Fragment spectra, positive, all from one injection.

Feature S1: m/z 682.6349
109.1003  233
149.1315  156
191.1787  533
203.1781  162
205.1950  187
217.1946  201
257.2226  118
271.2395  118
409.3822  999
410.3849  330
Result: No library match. Formula: undetermined. It comes off at 18.2 min.

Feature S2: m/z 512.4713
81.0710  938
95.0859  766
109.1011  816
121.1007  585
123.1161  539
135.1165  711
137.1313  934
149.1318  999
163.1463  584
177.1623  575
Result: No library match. Candidate ion formulas, none certain: C31H62NO4+ (92% of fragment height). Small ions: 95.0859 C7H11+, 81.0710 C6H9+. It comes off at 18.2 min.

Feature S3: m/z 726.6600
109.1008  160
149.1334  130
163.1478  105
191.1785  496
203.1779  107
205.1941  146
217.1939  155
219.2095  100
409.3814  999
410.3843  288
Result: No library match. Formula: undetermined. Small ions: 149.1334 C11H17+. It comes off at 18.2 min.

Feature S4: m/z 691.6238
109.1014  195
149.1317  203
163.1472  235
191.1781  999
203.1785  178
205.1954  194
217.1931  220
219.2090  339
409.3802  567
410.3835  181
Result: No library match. Formula: undetermined. It comes off at 18.2 min.

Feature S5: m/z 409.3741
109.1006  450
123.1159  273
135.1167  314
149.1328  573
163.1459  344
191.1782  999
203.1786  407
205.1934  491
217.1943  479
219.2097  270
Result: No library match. Candidate ion formulas, none certain: C25H49N2O2+ (97% of fragment height). Small ions: 149.1328 C11H17+. It comes off at 18.2 min.

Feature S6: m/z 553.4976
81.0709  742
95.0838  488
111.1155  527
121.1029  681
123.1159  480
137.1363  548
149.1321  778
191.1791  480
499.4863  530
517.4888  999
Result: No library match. Formula: undetermined. Small ions: 111.1155 C8H15+, 81.0709 C6H9+. It comes off at 18.3 min.

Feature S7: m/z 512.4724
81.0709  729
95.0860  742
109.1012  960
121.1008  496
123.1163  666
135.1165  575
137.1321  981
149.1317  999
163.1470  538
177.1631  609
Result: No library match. Candidate ion formulas, none certain: C31H62NO4+ (96% of fragment height). Small ions: 95.0860 C7H11+, 81.0709 C6H9+. It comes off at 18.3 min.

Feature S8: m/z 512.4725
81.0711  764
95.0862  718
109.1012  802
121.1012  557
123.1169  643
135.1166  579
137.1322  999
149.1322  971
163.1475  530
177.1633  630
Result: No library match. Candidate ion formulas, none certain: C31H62NO4+ (96% of fragment height). Small ions: 95.0862 C7H11+, 81.0711 C6H9+. It comes off at 18.3 min.

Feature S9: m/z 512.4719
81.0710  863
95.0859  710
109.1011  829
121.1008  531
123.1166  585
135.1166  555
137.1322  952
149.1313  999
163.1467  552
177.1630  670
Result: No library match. Candidate ion formulas, none certain: C31H62NO4+ (93% of fragment height). Small ions: 95.0859 C7H11+, 81.0710 C6H9+. It comes off at 18.3 min.

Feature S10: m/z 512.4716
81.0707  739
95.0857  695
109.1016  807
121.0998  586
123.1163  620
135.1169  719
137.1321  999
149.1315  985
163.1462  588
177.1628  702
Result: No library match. Candidate ion formulas, none certain: C31H62NO4+ (96% of fragment height). Small ions: 109.1016 C8H13+, 81.0707 C6H9+. It comes off at 18.3 min.

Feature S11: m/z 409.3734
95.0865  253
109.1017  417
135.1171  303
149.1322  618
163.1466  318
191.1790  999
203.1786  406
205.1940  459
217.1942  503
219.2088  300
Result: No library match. Formula: undetermined. Small ions: 135.1171 C10H15+, 109.1017 C8H13+, 95.0865 C7H11+. It comes off at 18.3 min.

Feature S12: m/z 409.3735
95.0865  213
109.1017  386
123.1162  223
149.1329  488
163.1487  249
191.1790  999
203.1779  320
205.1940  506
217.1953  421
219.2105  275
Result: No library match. Formula: undetermined. Small ions: 163.1487 C12H19+, 149.1329 C11H17+, 109.1017 C8H13+, 95.0865 C7H11+. It comes off at 18.3 min.

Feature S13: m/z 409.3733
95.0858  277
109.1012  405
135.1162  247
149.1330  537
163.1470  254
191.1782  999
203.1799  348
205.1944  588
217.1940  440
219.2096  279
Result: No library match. Formula: undetermined. Small ions: 149.1330 C11H17+, 95.0858 C7H11+. It comes off at 18.3 min.

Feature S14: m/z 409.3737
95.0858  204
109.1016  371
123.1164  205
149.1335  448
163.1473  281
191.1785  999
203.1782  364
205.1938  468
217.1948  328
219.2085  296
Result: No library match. Formula: undetermined. Small ions: 149.1335 C11H17+, 109.1016 C8H13+, 95.0858 C7H11+. It comes off at 18.4 min.

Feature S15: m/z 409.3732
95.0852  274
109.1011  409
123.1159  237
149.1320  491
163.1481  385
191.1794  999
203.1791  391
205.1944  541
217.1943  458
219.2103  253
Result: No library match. Formula: undetermined. It comes off at 18.4 min.

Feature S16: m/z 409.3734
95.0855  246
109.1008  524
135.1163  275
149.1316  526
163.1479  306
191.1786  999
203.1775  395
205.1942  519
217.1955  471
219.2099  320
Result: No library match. Formula: undetermined. It comes off at 18.4 min.

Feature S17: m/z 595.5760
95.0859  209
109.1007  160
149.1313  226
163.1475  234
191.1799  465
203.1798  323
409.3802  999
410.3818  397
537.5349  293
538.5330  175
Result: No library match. Candidate ion formulas, none certain: C37H75N2O3+ (90% of fragment height). Small ions: 95.0859 C7H11+. It comes off at 18.4 min.

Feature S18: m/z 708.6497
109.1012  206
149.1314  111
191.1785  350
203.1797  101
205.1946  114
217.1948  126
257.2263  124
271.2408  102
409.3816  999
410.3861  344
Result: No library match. Formula: undetermined. It comes off at 18.4 min.

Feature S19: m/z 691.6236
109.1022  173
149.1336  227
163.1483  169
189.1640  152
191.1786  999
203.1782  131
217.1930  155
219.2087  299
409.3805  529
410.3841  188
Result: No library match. Formula: undetermined. Small ions: 149.1336 C11H17+, 109.1022 C8H13+. It comes off at 18.4 min.

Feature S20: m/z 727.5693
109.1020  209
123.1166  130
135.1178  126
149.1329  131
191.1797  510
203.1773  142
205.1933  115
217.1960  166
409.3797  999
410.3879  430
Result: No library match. Candidate ion formulas, none certain: C49H75O4+ (89% of fragment height). Small ions: 149.1329 C11H17+, 135.1178 C10H15+, 109.1020 C8H13+. It comes off at 18.5 min.

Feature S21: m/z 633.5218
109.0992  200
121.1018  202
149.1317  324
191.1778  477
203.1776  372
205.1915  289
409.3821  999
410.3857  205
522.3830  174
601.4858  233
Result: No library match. Formula: undetermined. Small ions: 121.1018 C9H13+. It comes off at 18.6 min.

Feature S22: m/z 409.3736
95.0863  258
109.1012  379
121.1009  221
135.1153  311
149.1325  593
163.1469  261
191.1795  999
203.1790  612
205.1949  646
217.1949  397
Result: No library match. Formula: undetermined. Small ions: 95.0863 C7H11+. It comes off at 18.6 min.

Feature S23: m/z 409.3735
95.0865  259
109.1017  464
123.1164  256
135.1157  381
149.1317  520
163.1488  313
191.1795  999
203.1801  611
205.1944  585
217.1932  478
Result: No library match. Formula: undetermined. Small ions: 163.1488 C12H19+, 109.1017 C8H13+, 95.0865 C7H11+. It comes off at 18.6 min.

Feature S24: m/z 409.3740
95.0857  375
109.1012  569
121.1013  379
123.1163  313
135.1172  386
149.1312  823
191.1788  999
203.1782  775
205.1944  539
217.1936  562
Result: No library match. Candidate ion formulas, none certain: C25H49N2O2+ (96% of fragment height). Small ions: 135.1172 C10H15+. It comes off at 18.7 min.

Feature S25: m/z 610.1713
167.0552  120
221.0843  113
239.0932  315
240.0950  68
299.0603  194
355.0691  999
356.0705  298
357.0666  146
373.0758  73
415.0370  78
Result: Reads as siloxane background ion. It comes off at 18.8 min.

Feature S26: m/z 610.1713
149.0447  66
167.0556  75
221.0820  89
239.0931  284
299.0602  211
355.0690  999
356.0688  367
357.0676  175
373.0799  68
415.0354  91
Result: Reads as siloxane background ion. It comes off at 18.9 min.

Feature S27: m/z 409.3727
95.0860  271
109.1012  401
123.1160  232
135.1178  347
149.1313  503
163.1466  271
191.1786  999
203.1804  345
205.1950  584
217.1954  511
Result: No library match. Formula: undetermined. Small ions: 135.1178 C10H15+, 95.0860 C7H11+. It comes off at 18.9 min.

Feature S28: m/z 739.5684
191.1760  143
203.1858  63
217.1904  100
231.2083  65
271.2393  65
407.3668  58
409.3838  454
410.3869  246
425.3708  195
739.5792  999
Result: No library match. Formula: undetermined. It comes off at 18.9 min.

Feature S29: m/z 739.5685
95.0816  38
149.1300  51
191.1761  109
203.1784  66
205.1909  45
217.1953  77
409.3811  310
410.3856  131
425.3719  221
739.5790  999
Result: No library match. Formula: undetermined. It comes off at 18.9 min.

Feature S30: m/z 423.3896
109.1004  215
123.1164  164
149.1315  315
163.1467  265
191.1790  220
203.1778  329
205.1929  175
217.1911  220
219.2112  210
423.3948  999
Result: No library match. Formula: undetermined. It comes off at 19.0 min.

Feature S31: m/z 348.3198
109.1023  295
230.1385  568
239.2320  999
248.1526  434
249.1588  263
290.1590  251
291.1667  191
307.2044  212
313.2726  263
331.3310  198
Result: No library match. Formula: undetermined. Small ions: 109.1023 C8H13+. It comes off at 19.1 min.

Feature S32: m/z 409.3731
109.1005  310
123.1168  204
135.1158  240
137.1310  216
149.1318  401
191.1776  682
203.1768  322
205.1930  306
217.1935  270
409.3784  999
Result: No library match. Formula: undetermined. It comes off at 19.1 min.

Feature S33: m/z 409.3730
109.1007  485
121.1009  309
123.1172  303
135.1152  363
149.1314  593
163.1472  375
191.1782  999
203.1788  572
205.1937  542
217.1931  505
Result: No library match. Formula: undetermined. Small ions: 123.1172 C9H15+. It comes off at 19.1 min.

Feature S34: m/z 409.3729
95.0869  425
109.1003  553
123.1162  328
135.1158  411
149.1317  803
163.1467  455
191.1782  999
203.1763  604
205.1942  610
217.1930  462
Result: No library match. Formula: undetermined. Small ions: 95.0869 C7H11+. It comes off at 19.1 min.

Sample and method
Source given for the study: eudicotyledons
Acquired on: Maxis II q-TOF
Preparation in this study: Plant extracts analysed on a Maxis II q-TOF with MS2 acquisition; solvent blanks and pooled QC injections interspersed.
Sample metadata: material: stem
Study: Various plant parts
MassIVE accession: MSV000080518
